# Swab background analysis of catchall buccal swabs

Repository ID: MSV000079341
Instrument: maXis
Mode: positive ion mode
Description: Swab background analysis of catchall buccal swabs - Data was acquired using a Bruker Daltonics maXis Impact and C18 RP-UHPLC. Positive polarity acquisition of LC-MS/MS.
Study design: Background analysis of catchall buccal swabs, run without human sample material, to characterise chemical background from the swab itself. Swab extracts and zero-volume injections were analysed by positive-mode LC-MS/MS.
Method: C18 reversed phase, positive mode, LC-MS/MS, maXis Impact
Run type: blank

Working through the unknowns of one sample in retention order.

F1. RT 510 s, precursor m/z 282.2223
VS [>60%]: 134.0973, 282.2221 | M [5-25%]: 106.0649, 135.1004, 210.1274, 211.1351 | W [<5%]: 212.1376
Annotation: [M+H]+ of C20H27N; best candidate, uncertain: N-phenyl-4-(2,4,4-trimethylpentan-2-yl)aniline, CC(C)(C)CC(C)(C)c1ccc(Nc2ccccc2)cc1. Class: Benzene and substituted derivatives.
Candidates for C20H27N [M+H]+, with the chance of each: N-phenyl-4-(2,4,4-trimethylpentan-2-yl)aniline, CC(C)(C)CC(C)(C)c1ccc(Nc2ccccc2)cc1 (58%); DBDPA, CC(C)(C)c1ccc(Nc2ccc(C(C)(C)C)cc2)cc1 (10%); 4-(2-methylheptan-2-yl)-N-phenylaniline, CCCCCC(C)(C)c1ccc(Nc2ccccc2)cc1 (6%); not listed (26%)
Assigned peaks: 282.2221 precursor; 210.1274 C15H16N+; 134.0973 C9H12N+; 106.0649 C7H8N+

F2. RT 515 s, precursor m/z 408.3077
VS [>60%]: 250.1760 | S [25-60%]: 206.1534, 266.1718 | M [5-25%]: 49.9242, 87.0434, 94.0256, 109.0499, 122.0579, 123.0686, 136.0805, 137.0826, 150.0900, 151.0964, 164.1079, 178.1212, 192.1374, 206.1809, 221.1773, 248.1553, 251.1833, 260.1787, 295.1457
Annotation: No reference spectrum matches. No confident formula. Fragments with one fitting formula: 87.0434 C4H7O2+.

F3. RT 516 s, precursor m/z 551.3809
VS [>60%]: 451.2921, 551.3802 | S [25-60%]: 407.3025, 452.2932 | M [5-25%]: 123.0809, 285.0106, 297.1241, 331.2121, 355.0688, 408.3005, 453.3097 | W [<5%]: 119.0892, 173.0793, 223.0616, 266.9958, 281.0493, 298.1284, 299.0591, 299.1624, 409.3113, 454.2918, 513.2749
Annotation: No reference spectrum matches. Ranked ion formulas (unconfirmed): C27H56N2O7P+ (score 0.08, explains 88%).

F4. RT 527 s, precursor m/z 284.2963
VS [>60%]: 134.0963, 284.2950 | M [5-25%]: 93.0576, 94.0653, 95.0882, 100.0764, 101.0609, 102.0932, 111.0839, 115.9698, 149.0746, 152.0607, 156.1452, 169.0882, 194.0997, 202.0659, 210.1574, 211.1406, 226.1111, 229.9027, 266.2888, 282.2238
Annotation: Tentative composition C18H38NO+. A better scan would help confirm this.

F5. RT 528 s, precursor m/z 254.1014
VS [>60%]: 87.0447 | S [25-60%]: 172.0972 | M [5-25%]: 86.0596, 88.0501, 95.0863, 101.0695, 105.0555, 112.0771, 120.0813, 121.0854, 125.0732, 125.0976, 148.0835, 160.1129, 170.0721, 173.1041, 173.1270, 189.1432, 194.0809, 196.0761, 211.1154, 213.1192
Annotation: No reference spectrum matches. Ranked ion formulas (unconfirmed): C12H16NO5+ (score 0.67, explains 69%). If C12H16NO5+: fragments: 194.0809 C10H12NO3+, 172.0972 C8H14NO3+, 125.0976 C8H13O+, 120.0813 C8H10N+, 112.0771 C6H10NO+, 105.0555 C4H9O3+, 95.0863 C7H11+, 87.0447 C4H7O2+, 86.0596 C4H8NO+.

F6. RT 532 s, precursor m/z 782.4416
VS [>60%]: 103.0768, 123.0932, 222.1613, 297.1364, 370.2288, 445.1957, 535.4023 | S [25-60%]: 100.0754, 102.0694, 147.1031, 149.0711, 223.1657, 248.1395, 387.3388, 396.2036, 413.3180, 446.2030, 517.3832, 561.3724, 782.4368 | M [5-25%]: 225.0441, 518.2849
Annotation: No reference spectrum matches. No confident formula. Fragments with one fitting formula: 123.0932 C7H11N2+.

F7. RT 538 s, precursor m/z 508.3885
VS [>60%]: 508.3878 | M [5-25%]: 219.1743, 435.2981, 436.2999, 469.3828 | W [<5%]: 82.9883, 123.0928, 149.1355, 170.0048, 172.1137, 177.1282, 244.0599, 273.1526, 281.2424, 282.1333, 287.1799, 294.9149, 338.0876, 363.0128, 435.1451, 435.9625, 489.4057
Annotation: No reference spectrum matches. No confident formula. Fragments with one fitting formula: 123.0928 C7H11N2+.

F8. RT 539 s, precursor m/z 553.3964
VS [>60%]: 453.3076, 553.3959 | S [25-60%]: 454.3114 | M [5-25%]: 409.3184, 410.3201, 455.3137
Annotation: Likely formula C32H54N2O4 ([M+Na]+, ion C32H54N2NaO4+). Another ion of the same compound would help confirm this.
Assigned peaks: 553.3959 precursor; 453.3076 C26H42N2NaO3+

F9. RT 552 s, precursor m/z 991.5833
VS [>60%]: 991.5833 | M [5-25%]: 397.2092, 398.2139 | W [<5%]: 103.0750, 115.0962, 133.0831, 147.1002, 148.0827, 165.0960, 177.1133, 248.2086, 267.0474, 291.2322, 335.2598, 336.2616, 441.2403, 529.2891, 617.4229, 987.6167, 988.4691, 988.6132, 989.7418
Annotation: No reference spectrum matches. No confident formula. Fragments with one fitting formula: 115.0962 C4H11N4+.

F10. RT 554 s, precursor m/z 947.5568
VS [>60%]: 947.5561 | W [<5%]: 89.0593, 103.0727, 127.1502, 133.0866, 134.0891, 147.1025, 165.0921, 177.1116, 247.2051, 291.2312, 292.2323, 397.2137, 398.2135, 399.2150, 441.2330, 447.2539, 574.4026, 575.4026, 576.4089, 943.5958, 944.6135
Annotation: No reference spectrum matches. No confident formula. Fragments with one fitting formula: 127.1502 C9H19+, 89.0593 C4H9O2+.

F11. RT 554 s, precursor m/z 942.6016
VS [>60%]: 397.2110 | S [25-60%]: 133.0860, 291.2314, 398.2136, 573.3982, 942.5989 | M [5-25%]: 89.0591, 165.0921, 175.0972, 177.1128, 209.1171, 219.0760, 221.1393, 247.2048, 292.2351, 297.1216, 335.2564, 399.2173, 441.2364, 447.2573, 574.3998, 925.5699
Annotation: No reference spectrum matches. No confident formula. Precursor loses NH3 to 925.5699. Fragments with one fitting formula: 89.0591 C4H9O2+.

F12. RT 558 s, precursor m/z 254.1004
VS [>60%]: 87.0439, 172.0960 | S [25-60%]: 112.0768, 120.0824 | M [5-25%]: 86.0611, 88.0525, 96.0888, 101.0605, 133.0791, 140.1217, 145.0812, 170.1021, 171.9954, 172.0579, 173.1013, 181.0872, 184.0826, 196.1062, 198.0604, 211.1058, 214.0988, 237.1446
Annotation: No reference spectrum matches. Ranked ion formulas (unconfirmed): C12H16NO5+ (score 0.39, explains 57%). Fragments with one fitting formula: 87.0439 C4H7O2+, 86.0611 C4H8NO+.

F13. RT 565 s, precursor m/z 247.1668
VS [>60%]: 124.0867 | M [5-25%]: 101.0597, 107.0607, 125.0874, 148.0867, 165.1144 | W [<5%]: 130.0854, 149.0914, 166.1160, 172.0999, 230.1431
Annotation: Tentative composition C12H19N6+.
Assigned peaks: 165.1144 C8H13N4+; 148.0867 C8H10N3+; 124.0867 C6H10N3+; 107.0607 C6H7N2+

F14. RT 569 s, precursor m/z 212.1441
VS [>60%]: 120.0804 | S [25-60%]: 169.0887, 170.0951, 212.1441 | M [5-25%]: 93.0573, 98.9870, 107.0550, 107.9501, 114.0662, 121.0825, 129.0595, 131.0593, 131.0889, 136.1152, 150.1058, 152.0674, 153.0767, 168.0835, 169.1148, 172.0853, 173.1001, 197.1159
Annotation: Likely formula C15H17N ([M+H]+, ion C15H18N+).
Candidates for C15H17N [M+H]+, with the chance of each: N-phenyl-4-propan-2-ylaniline, CC(C)c1ccc(Nc2ccccc2)cc1 (20%); N-phenyl-3-propan-2-ylaniline, CC(C)c1cccc(Nc2ccccc2)c1 (9%); not listed (71%)
Assigned peaks: 212.1441 precursor; 170.0951 C12H12N+; 120.0804 C8H10N+

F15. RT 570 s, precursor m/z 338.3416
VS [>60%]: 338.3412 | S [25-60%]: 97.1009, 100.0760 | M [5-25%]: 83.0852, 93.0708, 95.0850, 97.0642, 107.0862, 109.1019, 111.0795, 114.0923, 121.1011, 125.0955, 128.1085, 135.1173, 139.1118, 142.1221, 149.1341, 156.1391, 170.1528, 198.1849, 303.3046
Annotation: A weak lead: FA 22:1 amide, C22H43NO, [M+H]+.
Assigned peaks: 338.3412 precursor; 303.3046 C22H39+; 198.1849 C12H24NO+; 170.1528 C10H20NO+; 156.1391 C9H18NO+; 149.1341 C11H17+; 142.1221 C8H16NO+; 139.1118 C9H15O+; 135.1173 C10H15+; 128.1085 C7H14NO+; 125.0955 C8H13O+; 121.1011 C9H13+; 114.0923 C6H12NO+; 111.0795 C7H11O+; 109.1019 C8H13+; 107.0862 C8H11+; 100.0760 C5H10NO+; 97.1009 C7H13+; 97.0642 C6H9O+; 95.0850 C7H11+; 93.0708 C7H9+; 83.0852 C6H11+

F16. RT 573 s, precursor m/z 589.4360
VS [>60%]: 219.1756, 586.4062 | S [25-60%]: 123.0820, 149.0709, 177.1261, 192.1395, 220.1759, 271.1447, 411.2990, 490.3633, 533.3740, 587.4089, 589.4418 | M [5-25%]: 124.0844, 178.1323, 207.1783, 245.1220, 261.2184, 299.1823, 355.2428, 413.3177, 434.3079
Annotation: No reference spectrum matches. No confident formula. Precursor loses C4H8 to 533.3740.

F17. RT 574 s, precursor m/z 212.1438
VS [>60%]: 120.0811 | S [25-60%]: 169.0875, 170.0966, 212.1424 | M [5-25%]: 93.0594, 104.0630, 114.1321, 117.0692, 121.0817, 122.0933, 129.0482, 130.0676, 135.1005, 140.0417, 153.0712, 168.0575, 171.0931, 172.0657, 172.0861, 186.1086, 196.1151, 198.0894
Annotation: Likely formula C15H17N ([M+H]+, ion C15H18N+).
Assigned peaks: 212.1424 precursor; 170.0966 C12H12N+; 153.0712 C12H9+; 120.0811 C8H10N+; 117.0692 C9H9+

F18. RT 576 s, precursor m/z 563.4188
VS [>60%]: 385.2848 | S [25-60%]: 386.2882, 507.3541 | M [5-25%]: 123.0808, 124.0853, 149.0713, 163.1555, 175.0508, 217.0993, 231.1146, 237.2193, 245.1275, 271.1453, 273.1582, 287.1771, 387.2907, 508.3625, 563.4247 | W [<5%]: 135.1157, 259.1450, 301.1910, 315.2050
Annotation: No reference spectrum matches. Ranked ion formulas (unconfirmed): C36H55N2O3+ (score 0.15, explains 94%). Precursor loses C4H8 to 507.3541. Fragments with one fitting formula: 163.1555 C6H19N4O+.

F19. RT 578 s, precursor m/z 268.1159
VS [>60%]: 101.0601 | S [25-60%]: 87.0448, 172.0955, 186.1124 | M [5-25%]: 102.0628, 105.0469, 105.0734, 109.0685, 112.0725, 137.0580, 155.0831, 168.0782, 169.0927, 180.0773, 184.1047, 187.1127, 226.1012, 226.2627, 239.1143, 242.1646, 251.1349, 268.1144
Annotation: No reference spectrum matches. No confident formula. Fragments with one fitting formula: 87.0448 C4H7O2+.

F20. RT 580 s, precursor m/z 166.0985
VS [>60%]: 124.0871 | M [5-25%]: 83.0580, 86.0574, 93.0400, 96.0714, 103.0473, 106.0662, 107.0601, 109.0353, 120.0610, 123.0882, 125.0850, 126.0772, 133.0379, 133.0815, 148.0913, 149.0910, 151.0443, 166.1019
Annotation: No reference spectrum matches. Ranked ion formulas (unconfirmed): C8H12N3O+ (score 0.29, explains 37%). Precursor loses C2H2O to 124.0871.

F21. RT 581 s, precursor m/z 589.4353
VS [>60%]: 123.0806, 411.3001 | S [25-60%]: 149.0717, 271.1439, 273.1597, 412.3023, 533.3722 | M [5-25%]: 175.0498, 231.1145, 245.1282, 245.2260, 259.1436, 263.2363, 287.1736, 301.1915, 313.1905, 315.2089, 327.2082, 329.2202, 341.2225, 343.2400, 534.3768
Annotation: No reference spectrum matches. No confident formula. Precursor loses C4H8 to 533.3722.

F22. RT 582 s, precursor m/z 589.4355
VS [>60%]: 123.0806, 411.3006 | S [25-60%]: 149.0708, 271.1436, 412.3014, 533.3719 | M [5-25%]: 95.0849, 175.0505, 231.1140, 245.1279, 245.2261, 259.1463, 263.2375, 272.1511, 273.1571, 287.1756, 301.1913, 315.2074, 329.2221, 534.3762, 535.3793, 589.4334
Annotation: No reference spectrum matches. No confident formula. Precursor loses C4H8 to 533.3719.
